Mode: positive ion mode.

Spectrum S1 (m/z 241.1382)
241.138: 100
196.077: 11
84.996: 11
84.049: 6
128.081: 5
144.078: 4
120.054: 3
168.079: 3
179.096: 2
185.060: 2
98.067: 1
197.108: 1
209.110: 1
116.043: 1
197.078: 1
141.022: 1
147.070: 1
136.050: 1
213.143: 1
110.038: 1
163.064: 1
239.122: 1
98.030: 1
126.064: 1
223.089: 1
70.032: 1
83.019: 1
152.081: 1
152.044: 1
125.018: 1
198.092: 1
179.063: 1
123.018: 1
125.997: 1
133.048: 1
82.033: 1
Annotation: By mass alone: 152.081 C7H10N3O+. tR 0.5 min.

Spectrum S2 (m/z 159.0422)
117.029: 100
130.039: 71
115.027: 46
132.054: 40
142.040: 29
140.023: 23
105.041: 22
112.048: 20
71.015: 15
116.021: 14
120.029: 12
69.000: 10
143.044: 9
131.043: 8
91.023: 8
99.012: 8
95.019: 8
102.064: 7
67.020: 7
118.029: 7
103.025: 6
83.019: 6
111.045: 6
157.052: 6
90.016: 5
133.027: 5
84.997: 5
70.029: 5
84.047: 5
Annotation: By mass alone: 130.039 C7H4N3+. tR 0.8 min.

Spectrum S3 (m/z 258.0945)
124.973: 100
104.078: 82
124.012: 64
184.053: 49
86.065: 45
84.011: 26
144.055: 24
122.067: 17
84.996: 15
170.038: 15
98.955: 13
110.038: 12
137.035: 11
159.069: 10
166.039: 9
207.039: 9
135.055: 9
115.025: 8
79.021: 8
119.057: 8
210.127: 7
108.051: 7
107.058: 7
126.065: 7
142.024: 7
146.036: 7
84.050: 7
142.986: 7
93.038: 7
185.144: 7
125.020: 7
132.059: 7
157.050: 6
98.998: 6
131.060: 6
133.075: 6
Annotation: By mass alone: 144.055 C8H6N3+, 131.060 C8H7N2+. tR 1.2 min.

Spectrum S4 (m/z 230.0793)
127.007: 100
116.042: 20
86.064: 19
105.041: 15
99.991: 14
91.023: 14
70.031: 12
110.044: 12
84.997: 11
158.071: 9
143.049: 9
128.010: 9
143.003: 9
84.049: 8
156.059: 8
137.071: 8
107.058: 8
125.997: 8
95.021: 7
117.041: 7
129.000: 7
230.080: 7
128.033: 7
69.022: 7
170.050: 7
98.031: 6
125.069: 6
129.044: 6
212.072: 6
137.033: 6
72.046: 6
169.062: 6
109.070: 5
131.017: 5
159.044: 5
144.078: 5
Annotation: By mass alone: 158.071 C9H8N3+, 137.071 C7H9N2O+, 128.033 C5H6NO3+. tR 1.5 min.

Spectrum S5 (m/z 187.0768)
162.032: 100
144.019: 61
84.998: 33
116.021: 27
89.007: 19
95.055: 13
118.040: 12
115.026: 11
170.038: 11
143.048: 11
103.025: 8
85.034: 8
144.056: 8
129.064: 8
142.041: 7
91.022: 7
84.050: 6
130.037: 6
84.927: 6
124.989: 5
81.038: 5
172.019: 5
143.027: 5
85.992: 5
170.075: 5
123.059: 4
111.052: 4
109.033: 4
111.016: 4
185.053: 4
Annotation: Unassigned. tR 1.5 min.

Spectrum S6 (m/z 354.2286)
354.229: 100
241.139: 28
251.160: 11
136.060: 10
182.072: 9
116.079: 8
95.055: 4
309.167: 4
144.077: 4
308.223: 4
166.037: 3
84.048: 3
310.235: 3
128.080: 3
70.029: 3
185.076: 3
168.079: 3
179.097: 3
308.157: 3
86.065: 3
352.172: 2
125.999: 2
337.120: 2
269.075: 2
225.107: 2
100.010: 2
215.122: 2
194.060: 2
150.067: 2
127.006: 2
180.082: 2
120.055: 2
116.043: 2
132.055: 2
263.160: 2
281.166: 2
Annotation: Losses from the precursor: CH2O2 to 308.223. By mass alone: 132.055 C7H6N3+, 120.055 C6H6N3+, 70.029 C3H4NO+. tR 2.1 min.

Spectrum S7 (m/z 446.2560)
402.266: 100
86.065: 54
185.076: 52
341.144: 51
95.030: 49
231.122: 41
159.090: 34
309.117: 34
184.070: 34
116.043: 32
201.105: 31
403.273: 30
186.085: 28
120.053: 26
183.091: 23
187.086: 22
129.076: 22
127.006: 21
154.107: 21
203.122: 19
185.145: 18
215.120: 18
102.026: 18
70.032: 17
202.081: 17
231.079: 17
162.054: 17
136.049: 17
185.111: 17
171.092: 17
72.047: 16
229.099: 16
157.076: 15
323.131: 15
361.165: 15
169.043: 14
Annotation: Losses from the precursor: CO2 to 402.266. By mass alone: 171.092 C11H11N2+, 157.076 C10H9N2+. tR 2.4 min.

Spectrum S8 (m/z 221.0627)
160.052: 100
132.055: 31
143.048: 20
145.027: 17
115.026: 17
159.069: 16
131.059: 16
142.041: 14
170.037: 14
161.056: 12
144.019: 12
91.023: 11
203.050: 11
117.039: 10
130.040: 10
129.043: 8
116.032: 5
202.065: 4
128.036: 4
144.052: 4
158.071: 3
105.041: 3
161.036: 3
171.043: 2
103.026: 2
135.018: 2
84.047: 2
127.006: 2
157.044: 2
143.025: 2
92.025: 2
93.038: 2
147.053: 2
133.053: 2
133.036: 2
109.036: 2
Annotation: Unknown. tR 2.6 min.

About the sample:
Organism: Clitocybe Gray Group
Instrument: impact HD
Study design: Wild mushroom fruiting bodies collected at a regional mushroom festival were profiled by untargeted LC-MS/MS to catalogue their metabolites. Samples are many different species with no treatment groups; blanks and QC runs are included.
Sample metadata: material: mushroom fruiting body tissue; extract: methanol; setting: wild collected, mushroom festival, rural
Dataset: Mount Pisgah Mushrooms 2019 Samples
Accession: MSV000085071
